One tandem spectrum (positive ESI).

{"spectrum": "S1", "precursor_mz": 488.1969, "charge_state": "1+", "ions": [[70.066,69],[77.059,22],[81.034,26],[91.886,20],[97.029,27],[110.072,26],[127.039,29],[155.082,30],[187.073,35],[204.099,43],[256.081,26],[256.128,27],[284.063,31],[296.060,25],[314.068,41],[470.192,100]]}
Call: By mass alone: 155.082 C7H11N2O2+, 127.039 C6H7O3+, 70.066 C4H8N+. Commonly read as 70.066 (proline immonium), though other structures fit. Formula: undetermined. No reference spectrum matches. RT 2.6 min.

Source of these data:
Source given for the study: cereal vinegar sediment (food)
Acquired on: Q Exactive HF-X
Sample metadata: material: cereal vinegar sediment; extract: 80% methanol; method: positive mode, HSS T3, Q Exactive HF-X
Dataset: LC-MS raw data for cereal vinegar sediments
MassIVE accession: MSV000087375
